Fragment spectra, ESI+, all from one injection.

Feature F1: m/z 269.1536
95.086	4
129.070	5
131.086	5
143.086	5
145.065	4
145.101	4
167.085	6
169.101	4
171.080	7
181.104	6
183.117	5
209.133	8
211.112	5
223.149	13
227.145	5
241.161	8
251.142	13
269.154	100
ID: The ion is C18H21O2+. (p = 0.99). It comes off at 8.1 min. Energy setting: 32.
Peaks:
- 95.086 = C7H11+
- 129.070 = C10H9+
- 131.086 = C10H11+
- 143.086 = C11H11+
- 145.065 = C10H9O+
- 145.101 = C11H13+
- 167.085 = C13H11+
- 169.101 = C13H13+
- 171.080 = C12H11O+ (loss of C6H10O)
- 183.117 = C14H15+ (loss of C4H6O2)
- 209.133 = C16H17+ (loss of C2H4O2)
- 211.112 = C15H15O+ (loss of C3H6O)
- 223.149 = C17H19+ (loss of CH2O2)
- 269.154 = C18H21O2+ (precursor)

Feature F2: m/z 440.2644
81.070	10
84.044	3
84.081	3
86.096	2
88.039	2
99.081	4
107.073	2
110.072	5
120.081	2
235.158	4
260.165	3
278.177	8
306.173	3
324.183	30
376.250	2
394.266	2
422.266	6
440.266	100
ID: Fragments with one fitting formula: 120.081 C8H10N+, 110.072 C5H8N3+, 99.081 C6H11O+, 88.039 C3H6NO2+, 86.096 C5H12N+, 84.081 C5H10N+, 84.044 C4H6NO+, 81.070 C6H9+. Possible markers: 110.072 (histidine immonium). It comes off at 8.1 min. Energy setting: 32.

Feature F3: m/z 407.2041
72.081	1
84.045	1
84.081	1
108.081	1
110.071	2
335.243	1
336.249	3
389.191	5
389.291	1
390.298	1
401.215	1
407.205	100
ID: Fragments with one fitting formula: 110.071 C5H8N3+, 108.081 C7H10N+, 84.081 C5H10N+, 84.045 C4H6NO+, 72.081 C4H10N+. Possible markers: 110.071 (histidine immonium), 84.081 (lysine or pipecolate immonium). It comes off at 8.1 min. Energy setting: 32.

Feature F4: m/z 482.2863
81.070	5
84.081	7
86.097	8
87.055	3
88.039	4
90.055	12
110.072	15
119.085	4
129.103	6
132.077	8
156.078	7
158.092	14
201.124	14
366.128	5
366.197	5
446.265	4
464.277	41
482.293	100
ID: Ranked ion formulas (unconfirmed): C24H40N3O7+ 0.76. The first would be C24H39N3O7 as [M+H]+. Assuming C24H40N3O7+: assigned ions: 464.277 C24H38N3O6+, 446.265 C24H36N3O5+, 201.124 C9H17N2O3+, 158.092 C6H12N3O2+, 156.078 C6H10N3O2+, 132.077 C4H10N3O2+, 119.085 C9H11+, 110.072 C5H8N3+, 90.055 C3H8NO2+, 88.039 C3H6NO2+, 87.055 C3H7N2O+, 86.097 C5H12N+, 84.081 C5H10N+, 81.070 C6H9+. The spectrum may be mixed. It comes off at 8.1 min. Energy setting: 32.

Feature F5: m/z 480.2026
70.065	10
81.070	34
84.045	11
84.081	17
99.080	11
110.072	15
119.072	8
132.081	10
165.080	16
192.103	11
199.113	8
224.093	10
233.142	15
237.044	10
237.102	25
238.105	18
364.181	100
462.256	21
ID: Best ion formula, uncertain: C22H35NNaO7S+. This ion alone may not settle the call. The spectrum may be mixed. It comes off at 8.1 min. Energy setting: 32.

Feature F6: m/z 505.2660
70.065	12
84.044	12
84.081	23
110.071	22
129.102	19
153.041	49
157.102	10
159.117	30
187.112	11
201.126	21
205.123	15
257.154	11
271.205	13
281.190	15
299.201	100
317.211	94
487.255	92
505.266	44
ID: Likely formula C25H36N4O7 ([M+H]+, ion C25H37N4O7+). A better scan would help confirm this. (p = 0.74). It comes off at 8.1 min. Energy setting: 32.
Peaks:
- 70.065 = C4H8N+
- 84.044 = C4H6NO+
- 84.081 = C5H10N+
- 110.071 = C5H8N3+
- 129.102 = C6H13N2O+
- 153.041 = C5H5N4O2+
- 157.102 = C12H13+
- 159.117 = C12H15+
- 187.112 = C13H15O+
- 201.126 = C12H15N3+•
- 205.123 = C13H17O2+
- 257.154 = C17H21O2+
- 271.205 = C19H27O+
- 281.190 = C20H25O+
- 299.201 = C20H27O2+
- 317.211 = C20H29O3+
- 487.255 = C25H35N4O6+ (loss of H2O)
- 505.266 = C25H37N4O7+ (precursor)

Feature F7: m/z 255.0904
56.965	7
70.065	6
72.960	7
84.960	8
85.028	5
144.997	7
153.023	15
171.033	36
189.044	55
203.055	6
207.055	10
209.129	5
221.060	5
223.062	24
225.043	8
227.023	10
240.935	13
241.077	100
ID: Reads as metal adduct ion. (p = 0.52). It comes off at 8.1 min. Energy setting: 32.

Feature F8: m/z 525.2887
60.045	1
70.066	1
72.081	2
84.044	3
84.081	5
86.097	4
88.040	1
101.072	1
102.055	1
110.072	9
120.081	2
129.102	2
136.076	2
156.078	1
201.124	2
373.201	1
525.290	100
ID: Fragments with one fitting formula: 136.076 C8H10NO+, 129.102 C6H13N2O+, 120.081 C8H10N+, 110.072 C5H8N3+, 102.055 C4H8NO2+, 88.040 C3H6NO2+, 84.081 C5H10N+, 84.044 C4H6NO+, 72.081 C4H10N+, 70.066 C4H8N+. Possible markers: 136.076 (tyrosine immonium), 120.081 (phenylalanine immonium), 110.072 (histidine immonium). It comes off at 8.2 min. Energy setting: 32.

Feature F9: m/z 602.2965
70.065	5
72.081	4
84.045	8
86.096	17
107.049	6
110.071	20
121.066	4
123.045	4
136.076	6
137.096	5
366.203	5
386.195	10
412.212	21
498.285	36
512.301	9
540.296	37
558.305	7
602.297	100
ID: Fragments with one fitting formula: 137.096 C9H13O+, 136.076 C8H10NO+, 123.045 C7H7O2+, 110.071 C5H8N3+, 107.049 C7H7O+, 86.096 C5H12N+, 84.045 C4H6NO+, 72.081 C4H10N+, 70.065 C4H8N+. Possible markers: 136.076 (tyrosine immonium), 110.071 (histidine immonium), 86.096 (leucine or isoleucine immonium). It comes off at 8.2 min. Energy setting: 32.

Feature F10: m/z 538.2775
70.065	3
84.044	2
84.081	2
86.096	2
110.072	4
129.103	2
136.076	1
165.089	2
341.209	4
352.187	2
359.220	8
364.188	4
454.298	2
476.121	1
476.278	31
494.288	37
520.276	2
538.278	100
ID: Likely formula C29H41NO7 ([M+Na]+, ion C29H41NNaO7+). This ion alone may not settle the call. (p = 0.87). It comes off at 8.2 min. Energy setting: 32.
Peaks:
- 70.065 = C4H8N+
- 84.044 = C4H6NO+
- 84.081 = C5H10N+
- 86.096 = C5H12N+
- 165.089 = C8H14NaO2+
- 341.209 = C20H30NaO3+
- 352.187 = C20H27NNaO3+
- 359.220 = C20H32NaO4+
- 364.188 = C21H27NNaO3+
- 476.278 = C28H39NNaO4+ (loss of CH2O3)
- 494.288 = C28H41NNaO5+ (loss of CO2)
- 538.278 = C29H41NNaO7+ (precursor)

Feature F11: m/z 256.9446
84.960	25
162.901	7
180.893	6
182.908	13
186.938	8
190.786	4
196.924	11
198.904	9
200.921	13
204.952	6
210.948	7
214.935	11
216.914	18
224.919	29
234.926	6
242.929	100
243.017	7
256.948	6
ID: Reads as inorganic or metal-containing ion. (p = 0.80). It comes off at 8.2 min. Energy setting: 32.

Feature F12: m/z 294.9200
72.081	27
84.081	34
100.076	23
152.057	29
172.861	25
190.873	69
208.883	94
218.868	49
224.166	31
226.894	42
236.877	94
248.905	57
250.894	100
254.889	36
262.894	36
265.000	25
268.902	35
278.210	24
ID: Reads as inorganic or metal-containing ion. (p = 0.80) The spectrum may be mixed. It comes off at 8.2 min. Energy setting: 32.

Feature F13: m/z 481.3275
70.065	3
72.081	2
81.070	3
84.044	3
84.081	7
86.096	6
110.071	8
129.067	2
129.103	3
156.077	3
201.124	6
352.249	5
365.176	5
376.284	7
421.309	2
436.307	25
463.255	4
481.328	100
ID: Best ion formula, uncertain: C26H45N2O6+. This ion alone may not settle the call. (p = 0.64) The spectrum may be mixed. It comes off at 8.2 min. Energy setting: 32.
Peaks:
- 70.065 = C4H8N+
- 72.081 = C4H10N+
- 81.070 = C6H9+
- 84.044 = C4H6NO+
- 84.081 = C5H10N+
- 86.096 = C5H12N+
- 129.067 = C5H9N2O2+
- 129.103 = C6H13N2O+
- 201.124 = C9H17N2O3+
- 352.249 = C20H34NO4+
- 436.307 = C25H42NO5+ (loss of CH3NO)
- 481.328 = C26H45N2O6+ (precursor)

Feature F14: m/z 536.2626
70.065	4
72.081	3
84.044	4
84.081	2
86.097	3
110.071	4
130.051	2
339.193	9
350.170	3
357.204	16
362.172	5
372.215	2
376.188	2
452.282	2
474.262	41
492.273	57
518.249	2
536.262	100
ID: Likely formula C29H39NO7 ([M+Na]+, ion C29H39NNaO7+). (p = 0.86). It comes off at 8.2 min. Energy setting: 32.
Peaks:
- 70.065 = C4H8N+
- 72.081 = C4H10N+
- 84.044 = C4H6NO+
- 86.097 = C5H12N+
- 339.193 = C20H28NaO3+
- 357.204 = C20H30NaO4+
- 474.262 = C28H37NNaO4+ (loss of CH2O3)
- 492.273 = C28H39NNaO5+ (loss of CO2)
- 536.262 = C29H39NNaO7+ (precursor)

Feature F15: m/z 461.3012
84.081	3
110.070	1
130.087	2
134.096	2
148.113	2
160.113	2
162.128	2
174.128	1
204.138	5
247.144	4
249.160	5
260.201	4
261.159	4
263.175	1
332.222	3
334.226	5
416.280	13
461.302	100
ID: Best ion formula, uncertain: C26H41N2O5+. (p = 0.82). It comes off at 8.2 min. Energy setting: 32.
Peaks:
- 84.081 = C5H10N+
- 130.087 = C6H12NO2+
- 134.096 = C9H12N+
- 148.113 = C10H14N+
- 160.113 = C11H14N+
- 162.128 = C11H16N+
- 174.128 = C12H16N+
- 204.138 = C13H18NO+
- 247.144 = C14H19N2O2+
- 249.160 = C14H21N2O2+
- 260.201 = C17H26NO+
- 263.175 = C15H23N2O2+
- 332.222 = C20H30NO3+
- 334.226 = C19H30N2O3+•
- 416.280 = C25H38NO4+ (loss of CH3NO)
- 461.302 = C26H41N2O5+ (precursor)

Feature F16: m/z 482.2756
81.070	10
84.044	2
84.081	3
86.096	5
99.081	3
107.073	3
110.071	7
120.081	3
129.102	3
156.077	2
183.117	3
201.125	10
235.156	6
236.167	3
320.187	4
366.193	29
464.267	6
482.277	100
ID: Fragments with one fitting formula: 156.077 C6H10N3O2+, 120.081 C8H10N+, 110.071 C5H8N3+, 99.081 C6H11O+, 86.096 C5H12N+, 84.081 C5H10N+, 84.044 C4H6NO+, 81.070 C6H9+. Possible markers: 110.071 (histidine immonium), 86.096 (leucine or isoleucine immonium). It comes off at 8.2 min. Energy setting: 32.

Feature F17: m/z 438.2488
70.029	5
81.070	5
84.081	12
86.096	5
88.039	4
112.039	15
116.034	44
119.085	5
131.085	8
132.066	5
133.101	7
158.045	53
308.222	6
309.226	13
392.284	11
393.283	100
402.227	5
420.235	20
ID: Best ion formula, uncertain: C23H36NO7+. A better scan would help confirm this. It comes off at 8.3 min. Energy setting: 32.

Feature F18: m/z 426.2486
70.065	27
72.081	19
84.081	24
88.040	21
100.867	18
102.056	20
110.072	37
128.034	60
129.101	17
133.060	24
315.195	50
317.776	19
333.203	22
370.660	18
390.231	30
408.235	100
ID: The ion is C22H36NO7+. A better scan would help confirm this. It comes off at 8.3 min. Energy setting: 32.

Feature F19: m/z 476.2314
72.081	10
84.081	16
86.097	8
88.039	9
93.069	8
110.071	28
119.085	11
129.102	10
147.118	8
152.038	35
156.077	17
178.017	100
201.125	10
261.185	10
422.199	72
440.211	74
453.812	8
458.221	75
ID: Neutral losses: H2O to 458.221, 2 H2O to 440.211, 3 H2O to 422.199. Fragments with one fitting formula: 156.077 C6H10N3O2+, 129.102 C6H13N2O+, 119.085 C9H11+, 88.039 C3H6NO2+, 86.097 C5H12N+, 84.081 C5H10N+, 72.081 C4H10N+. Possible markers: 84.081 (lysine or pipecolate immonium). It comes off at 8.3 min. Energy setting: 32.

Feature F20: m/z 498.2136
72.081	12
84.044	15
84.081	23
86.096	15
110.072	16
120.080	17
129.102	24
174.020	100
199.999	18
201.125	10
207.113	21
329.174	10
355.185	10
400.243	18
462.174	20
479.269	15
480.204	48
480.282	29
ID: Neutral losses: H2O to 480.204. Fragments with one fitting formula: 129.102 C6H13N2O+, 120.080 C8H10N+, 86.096 C5H12N+, 84.081 C5H10N+, 84.044 C4H6NO+, 72.081 C4H10N+. Possible markers: 120.080 (phenylalanine immonium), 86.096 (leucine or isoleucine immonium), 84.081 (lysine or pipecolate immonium). It comes off at 8.3 min. Energy setting: 32.

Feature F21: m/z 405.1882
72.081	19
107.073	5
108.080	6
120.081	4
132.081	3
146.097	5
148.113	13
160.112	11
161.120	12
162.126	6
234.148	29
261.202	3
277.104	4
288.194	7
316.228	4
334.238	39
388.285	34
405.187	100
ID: Best ion formula, uncertain: C20H30NaO7+. A better scan would help confirm this. The spectrum may be mixed. It comes off at 8.3 min. Energy setting: 32.

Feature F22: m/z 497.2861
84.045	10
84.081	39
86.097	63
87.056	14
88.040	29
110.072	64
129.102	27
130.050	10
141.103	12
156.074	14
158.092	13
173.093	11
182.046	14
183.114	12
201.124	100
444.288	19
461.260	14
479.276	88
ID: Best ion formula, uncertain: C25H41N2O8+. This ion alone may not settle the call. (p = 0.89) The spectrum may be mixed. It comes off at 8.3 min. Energy setting: 32.
Peaks:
- 84.045 = C4H6NO+
- 84.081 = C5H10N+
- 86.097 = C5H12N+
- 87.056 = C3H7N2O+
- 88.040 = C3H6NO2+
- 129.102 = C6H13N2O+
- 130.050 = C5H8NO3+
- 141.103 = C7H13N2O+
- 173.093 = C7H13N2O3+
- 182.046 = C8H8NO4+
- 201.124 = C9H17N2O3+
- 479.276 = C25H39N2O7+ (loss of H2O)

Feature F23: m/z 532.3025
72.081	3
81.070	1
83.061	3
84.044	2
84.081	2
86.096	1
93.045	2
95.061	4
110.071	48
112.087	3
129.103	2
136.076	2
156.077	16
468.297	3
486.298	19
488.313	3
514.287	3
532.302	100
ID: Neutral losses: CH2O2 to 486.298. Ranked ion formulas (unconfirmed): C28H42N3O7+ 0.60. The first would be C28H41N3O7 as [M+H]+. Assuming C28H42N3O7+: peaks explained: 488.313 C27H42N3O5+, 486.298 C27H40N3O5+, 156.077 C6H10N3O2+, 136.076 C8H10NO+, 129.103 C6H13N2O+, 112.087 C5H10N3+, 110.071 C5H8N3+, 95.061 C5H7N2+, 93.045 C5H5N2+, 84.081 C5H10N+, 84.044 C4H6NO+, 83.061 C4H7N2+, 72.081 C4H10N+. It comes off at 8.3 min. Energy setting: 32.

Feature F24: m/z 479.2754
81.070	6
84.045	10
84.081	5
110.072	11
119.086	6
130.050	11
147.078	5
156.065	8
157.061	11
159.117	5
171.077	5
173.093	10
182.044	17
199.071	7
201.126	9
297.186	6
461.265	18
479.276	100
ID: Best ion formula, uncertain: C25H39N2O7+. (p = 0.63). It comes off at 8.3 min. Energy setting: 32.
Peaks:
- 81.070 = C6H9+
- 84.045 = C4H6NO+
- 84.081 = C5H10N+
- 119.086 = C9H11+
- 130.050 = C5H8NO3+
- 156.065 = C7H10NO3+
- 157.061 = C6H9N2O3+
- 159.117 = C12H15+
- 171.077 = C7H11N2O3+
- 173.093 = C7H13N2O3+
- 182.044 = C8H8NO4+
- 199.071 = C8H11N2O4+
- 297.186 = C20H25O2+
- 461.265 = C25H37N2O6+ (loss of H2O)
- 479.276 = C25H39N2O7+ (precursor)

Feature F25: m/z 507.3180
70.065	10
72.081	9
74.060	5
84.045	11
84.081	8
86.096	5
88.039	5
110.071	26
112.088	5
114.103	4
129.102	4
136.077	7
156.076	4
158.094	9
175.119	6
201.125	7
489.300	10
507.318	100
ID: Likely formula C26H42N4O6 ([M+H]+, ion C26H43N4O6+). A better scan would help confirm this. (p = 0.76) The spectrum may be mixed. It comes off at 8.3 min. Energy setting: 32.
Peaks:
- 70.065 = C4H8N+
- 72.081 = C4H10N+
- 74.060 = C3H8NO+
- 84.045 = C4H6NO+
- 84.081 = C5H10N+
- 86.096 = C5H12N+
- 88.039 = C3H6NO2+
- 110.071 = C5H8N3+
- 112.088 = C5H10N3+
- 114.103 = C5H12N3+
- 129.102 = C6H13N2O+
- 136.077 = C8H10NO+
- 175.119 = C6H15N4O2+
- 507.318 = C26H43N4O6+ (precursor)

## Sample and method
Sample origin: Homo sapiens
Mass spectrometer: Thermo Q Exactive HF-X Orbitrap
Study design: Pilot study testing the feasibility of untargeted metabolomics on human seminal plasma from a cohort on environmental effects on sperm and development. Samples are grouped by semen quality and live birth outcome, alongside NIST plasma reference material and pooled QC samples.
Clinical group: low semen quality
Birth outcome: Live birth
Material: seminal plasma
Sample: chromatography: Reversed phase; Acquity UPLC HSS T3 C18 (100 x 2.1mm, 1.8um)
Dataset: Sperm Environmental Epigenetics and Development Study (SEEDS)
